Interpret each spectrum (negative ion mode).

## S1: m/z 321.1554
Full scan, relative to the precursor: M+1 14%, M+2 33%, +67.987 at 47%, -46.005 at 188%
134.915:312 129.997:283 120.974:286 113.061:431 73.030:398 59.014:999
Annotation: Tentative composition C14H25O8-. RT = 13.4 min CE 30.
Fragment ions: m/z 59.014 C2H3O2-; m/z 73.030 C3H5O2-; m/z 113.061 C6H9O2-

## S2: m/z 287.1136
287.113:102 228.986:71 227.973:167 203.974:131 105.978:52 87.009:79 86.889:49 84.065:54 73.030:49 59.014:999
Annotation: Tentative composition C13H19O7-. The spectrum may be mixed. RT = 13.4 min CE 30.
Fragment ions: m/z 59.014 C2H3O2-; m/z 73.030 C3H5O2-; m/z 87.009 C3H3O3-; m/z 287.113 precursor

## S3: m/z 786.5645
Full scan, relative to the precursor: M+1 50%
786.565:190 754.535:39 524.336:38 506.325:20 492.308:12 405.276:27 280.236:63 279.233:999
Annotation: C43H81NO9P-; most likely C43H82NO9P as [M-H]-. No structure assigned. Class: Glycerophospholipids. RT = 13.5 min CE 30.
Fragment ions: m/z 279.233 C18H31O2-; m/z 786.565 precursor

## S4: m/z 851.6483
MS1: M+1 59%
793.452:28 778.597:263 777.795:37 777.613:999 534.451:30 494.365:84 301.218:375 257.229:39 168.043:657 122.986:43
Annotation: C45H92N2O10P-; most likely C43H89N2O8P as [M+CH3COO]-. No structure assigned. RT = 13.5 min CE 30.
Fragment ions: m/z 122.986 C2H4O4P-; m/z 168.043 C4H11NO4P-; m/z 301.218 C20H29O2-; m/z 777.613 C42H86N2O8P- loss of C3H6O2; m/z 778.597 C42H85NO9P- loss of C3H7NO

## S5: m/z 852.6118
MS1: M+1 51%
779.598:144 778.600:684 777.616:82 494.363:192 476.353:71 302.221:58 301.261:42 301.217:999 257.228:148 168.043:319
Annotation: Tentative composition C48H87NO9P-. RT = 13.5 min CE 30.
Fragment ions: m/z 168.043 C4H11NO4P-; m/z 257.228 C19H29-; m/z 301.217 C20H29O2-; m/z 777.616 C47H86O6P- loss of CHNO3; m/z 779.598 C46H84O7P- loss of C2H3NO2

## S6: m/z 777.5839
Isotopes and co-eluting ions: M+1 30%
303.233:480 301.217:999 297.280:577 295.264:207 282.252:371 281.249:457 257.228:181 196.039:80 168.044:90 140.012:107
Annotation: C42H83NO9P-; most likely C42H84NO9P as [M-H]-. No structure assigned. Class: Glycerophospholipids. What was isolated is the M+1 isotope of that ion. RT = 13.5 min CE 30.

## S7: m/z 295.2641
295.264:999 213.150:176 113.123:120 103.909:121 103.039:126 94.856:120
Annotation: Composition C19H35O2-; not identified further. This scan alone may not settle the call. The spectrum may be mixed. RT = 13.5 min CE 30.

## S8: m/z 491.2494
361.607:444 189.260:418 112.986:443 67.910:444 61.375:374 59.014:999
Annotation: Tentative composition C23H39O11-. This scan alone may not settle the call. Some main peaks are unassigned, so the spectrum may be mixed. The spectrum may be mixed. RT = 13.5 min CE 30.

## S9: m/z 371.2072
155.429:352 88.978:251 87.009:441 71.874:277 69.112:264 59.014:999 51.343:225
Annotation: Composition C19H31O7-; not identified further. The spectrum may be mixed. RT = 13.5 min CE 30.
Fragment ions: m/z 59.014 C2H3O2-; m/z 87.009 C3H3O3-

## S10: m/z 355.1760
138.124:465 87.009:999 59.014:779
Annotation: Tentative composition C18H27O7-. The spectrum may be mixed. RT = 13.5 min CE 30.
Fragment ions: m/z 59.014 C2H3O2-; m/z 87.009 C3H3O3-

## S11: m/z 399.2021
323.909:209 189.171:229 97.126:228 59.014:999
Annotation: Tentative composition C20H31O8-. The spectrum may be mixed. RT = 13.5 min CE 30.
Fragment ions: m/z 59.014 C2H3O2-

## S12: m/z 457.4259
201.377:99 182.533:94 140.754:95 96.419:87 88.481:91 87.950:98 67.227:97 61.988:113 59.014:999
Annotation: Tentative composition C28H57O4-. The spectrum may be mixed. RT = 13.5 min CE 30.
Fragment ions: m/z 59.014 C2H3O2-

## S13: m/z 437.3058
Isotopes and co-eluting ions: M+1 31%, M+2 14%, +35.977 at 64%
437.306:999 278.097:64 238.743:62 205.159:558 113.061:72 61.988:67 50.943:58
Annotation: Tentative composition C29H41O3-. RT = 13.5 min CE 30.
Fragment ions: m/z 113.061 C6H9O2-; m/z 205.159 C14H21O-; m/z 437.306 precursor

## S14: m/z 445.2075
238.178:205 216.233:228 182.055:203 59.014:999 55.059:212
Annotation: Tentative composition C21H33O10-. This scan alone may not settle the call. The spectrum may be mixed. RT = 13.5 min CE 30.
Fragment ions: m/z 59.014 C2H3O2-

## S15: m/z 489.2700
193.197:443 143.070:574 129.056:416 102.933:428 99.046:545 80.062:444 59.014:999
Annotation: Tentative composition C24H41O10-. Another ion of the same compound would help confirm this. The spectrum may be mixed. RT = 13.5 min CE 30.
Fragment ions: m/z 59.014 C2H3O2-; m/z 99.046 C5H7O2-; m/z 129.056 C6H9O3-

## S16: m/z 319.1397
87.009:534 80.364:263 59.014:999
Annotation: Tentative composition C14H23O8-. The spectrum may be mixed. RT = 13.5 min CE 30.
Fragment ions: m/z 59.014 C2H3O2-; m/z 87.009 C3H3O3-

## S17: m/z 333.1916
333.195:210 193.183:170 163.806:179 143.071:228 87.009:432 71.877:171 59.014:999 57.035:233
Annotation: Tentative composition C16H29O7-. The spectrum may be mixed. RT = 13.5 min CE 30.
Fragment ions: m/z 57.035 C3H5O-; m/z 59.014 C2H3O2-; m/z 87.009 C3H3O3-; m/z 143.071 C7H11O3- loss of C9H18O4; m/z 333.195 precursor

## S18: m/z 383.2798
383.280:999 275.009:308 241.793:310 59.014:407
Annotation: Tentative composition C22H39O5-. The spectrum may be mixed. RT = 13.5 min CE 30.

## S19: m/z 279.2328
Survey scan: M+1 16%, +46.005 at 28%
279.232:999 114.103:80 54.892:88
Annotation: Tentative composition C18H31O2-. This scan alone may not settle the call. RT = 13.5 min CE 30.

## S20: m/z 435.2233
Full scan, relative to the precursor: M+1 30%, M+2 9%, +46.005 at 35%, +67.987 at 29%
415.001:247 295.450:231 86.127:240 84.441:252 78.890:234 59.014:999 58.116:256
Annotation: Tentative composition C20H35O10-. Some main peaks are unassigned, so the spectrum may be mixed. RT = 13.6 min CE 30.

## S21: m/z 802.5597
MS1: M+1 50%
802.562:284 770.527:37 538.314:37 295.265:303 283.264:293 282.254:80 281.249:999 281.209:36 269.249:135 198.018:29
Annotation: Tentative composition C43H81NO10P-. Class: Glycerophospholipids. RT = 13.6 min CE 30.
Ranked candidates for C43H82NO10P [M-H]-: CCCCCCCCC=CCCCCCCCC(=O)OC(COC(=O)CCCCCCCCCCCCCCCCC)COP(=O)(O)OCCNCC(=O)O: 0.07; CCCCCCCCC=CCCCCCCCC(=O)OCC(COP(=O)(O)OCC(N)(CO)CO)OC(=O)CCCCCCCC=CCCCCCCCC: 0.05; other: 0.88
Fragment ions: m/z 269.249 C17H33O2-; m/z 281.249 C18H33O2-; m/z 283.264 C18H35O2-; m/z 295.265 C19H35O2-; m/z 802.562 precursor

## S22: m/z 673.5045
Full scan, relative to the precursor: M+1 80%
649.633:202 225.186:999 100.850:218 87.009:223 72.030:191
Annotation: Ranked ion formulas (unconfirmed): C41H69O7- 0.67. The first would be C41H70O7 as [M-H]-. Under C41H69O7-: assigned ions: 225.186 C14H25O2-, 87.009 C3H3O3-. RT = 13.6 min CE 30.

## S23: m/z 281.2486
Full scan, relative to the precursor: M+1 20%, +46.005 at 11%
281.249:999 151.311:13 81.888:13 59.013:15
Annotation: Tentative composition C18H33O2-. Another ion of the same compound would help confirm this. RT = 13.6 min CE 30.

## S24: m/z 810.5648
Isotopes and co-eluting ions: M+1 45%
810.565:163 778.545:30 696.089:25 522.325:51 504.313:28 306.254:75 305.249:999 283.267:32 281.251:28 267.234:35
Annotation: C45H81NO9P-; most likely C45H82NO9P as [M-H]-. No structure assigned. This scan alone may not settle the call. RT = 13.6 min CE 30.
Fragment ions: m/z 305.249 C20H33O2-; m/z 810.565 precursor

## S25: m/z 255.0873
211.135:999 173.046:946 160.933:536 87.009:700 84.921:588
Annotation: Composition C12H15O6-; not identified further. This scan alone may not settle the call. The spectrum may be mixed. RT = 13.6 min CE 30.

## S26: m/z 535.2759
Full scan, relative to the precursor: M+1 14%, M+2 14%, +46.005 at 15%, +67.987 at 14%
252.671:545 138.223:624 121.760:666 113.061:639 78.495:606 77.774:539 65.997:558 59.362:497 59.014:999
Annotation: Tentative composition C25H43O12-. Another ion of the same compound would help confirm this. Some main peaks are unassigned, so the spectrum may be mixed. RT = 13.6 min CE 30.

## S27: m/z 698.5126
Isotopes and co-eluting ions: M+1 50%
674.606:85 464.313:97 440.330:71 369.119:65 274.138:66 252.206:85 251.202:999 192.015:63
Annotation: Likely the lipid PE O-34:3 (C39H74NO7P, [M-H]-). RT = 13.6 min CE 30.
Fragment ions: m/z 251.202 C16H27O2-; m/z 440.330 C25H47NO3P-

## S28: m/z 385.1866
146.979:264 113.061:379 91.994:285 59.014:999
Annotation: Tentative composition C19H29O8-. The spectrum may be mixed. RT = 13.6 min CE 30.
Fragment ions: m/z 59.014 C2H3O2-; m/z 113.061 C6H9O2-

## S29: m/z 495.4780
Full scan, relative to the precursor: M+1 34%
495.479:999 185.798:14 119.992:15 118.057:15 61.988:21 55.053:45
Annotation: Tentative composition C32H63O3-. This scan alone may not settle the call. RT = 13.6 min CE 30.

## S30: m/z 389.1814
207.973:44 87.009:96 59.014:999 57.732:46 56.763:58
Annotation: Composition C18H29O9-; not identified further. The spectrum may be mixed. RT = 13.6 min CE 30.
Fragment ions: m/z 59.014 C2H3O2-; m/z 87.009 C3H3O3-

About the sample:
Species: Caenorhabditis elegans
Acquired on: Thermo Orbitrap ID-X Tribrid
Preparation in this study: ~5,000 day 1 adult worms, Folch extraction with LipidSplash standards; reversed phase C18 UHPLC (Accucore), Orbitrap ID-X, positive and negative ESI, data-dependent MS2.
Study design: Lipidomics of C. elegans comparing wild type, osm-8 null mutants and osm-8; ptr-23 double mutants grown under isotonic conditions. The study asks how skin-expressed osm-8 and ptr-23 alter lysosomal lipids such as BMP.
Sample: medium: NGM plates with OP50, 51 mM NaCl; material: whole worms (day 1 adults); time: day 1 adult; genotype: osm-8(dr170) ptr-23(dr180) double mutant; method: negative mode lipidomics, C18
Project: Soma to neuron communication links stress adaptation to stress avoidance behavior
